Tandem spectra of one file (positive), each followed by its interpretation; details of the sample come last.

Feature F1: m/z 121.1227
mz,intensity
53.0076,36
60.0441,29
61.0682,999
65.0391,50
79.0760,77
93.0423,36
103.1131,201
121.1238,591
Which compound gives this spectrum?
Tentative composition C6H17O2+. Much of the strong signal is not assigned to this ion. Observed at 5.0 min.

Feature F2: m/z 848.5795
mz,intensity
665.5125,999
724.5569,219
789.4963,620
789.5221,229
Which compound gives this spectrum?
A weak lead: PC 38:4;O, C46H84NO9P, [M+Na]+. Another ion of the same compound would help confirm this. Estimated probability 0.51. Observed at 5.3 min.
Assigned peaks: m/z 724.5569 C40H80NNaO6P+

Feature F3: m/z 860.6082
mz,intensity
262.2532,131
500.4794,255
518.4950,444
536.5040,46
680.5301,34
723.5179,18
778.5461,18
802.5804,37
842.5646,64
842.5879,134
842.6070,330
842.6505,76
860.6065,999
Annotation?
A weak lead: Hex2Cer 34:2;O2, C46H85NO13, [M+H]+. Estimated probability 0.74. Observed at 5.3 min.
Assigned peaks: m/z 860.6065 C46H86NO13+ precursor | m/z 778.5461 C44H76NO10+ (loss of C2H10O3) | m/z 536.5040 C34H66NO3+ | m/z 518.4950 C34H64NO2+ | m/z 262.2532 C18H32N+

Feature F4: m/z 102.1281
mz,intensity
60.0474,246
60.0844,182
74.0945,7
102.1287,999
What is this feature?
Tentative composition C6H16N+. Observed at 5.5 min.

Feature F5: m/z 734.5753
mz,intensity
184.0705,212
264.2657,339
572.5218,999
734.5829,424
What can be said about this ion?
Tentative composition C40H80NO10+. Estimated probability 0.51. Observed at 5.6 min.
Assigned peaks: m/z 734.5829 C40H80NO10+ precursor | m/z 572.5218 C34H70NO5+

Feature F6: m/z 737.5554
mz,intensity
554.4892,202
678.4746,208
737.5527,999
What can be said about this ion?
Ion formula C40H79N2NaO6P+; adduct and structure open. Observed at 5.6 min.

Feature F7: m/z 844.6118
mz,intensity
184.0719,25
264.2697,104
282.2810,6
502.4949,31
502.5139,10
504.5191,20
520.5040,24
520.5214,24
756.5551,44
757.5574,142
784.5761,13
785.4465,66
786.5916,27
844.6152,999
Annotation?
Tentative composition C46H86NO12+. Another ion of the same compound would help confirm this. Observed at 5.8 min.

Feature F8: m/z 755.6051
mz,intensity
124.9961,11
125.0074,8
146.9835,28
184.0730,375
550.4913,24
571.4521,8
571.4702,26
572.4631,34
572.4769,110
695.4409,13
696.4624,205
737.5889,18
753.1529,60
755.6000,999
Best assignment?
C43H84N2O6P+; most likely C43H83N2O6P as [M+H]+. No structure assigned. Observed at 6.1 min.

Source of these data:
Method: positive mode
Run type: pooled QC
Data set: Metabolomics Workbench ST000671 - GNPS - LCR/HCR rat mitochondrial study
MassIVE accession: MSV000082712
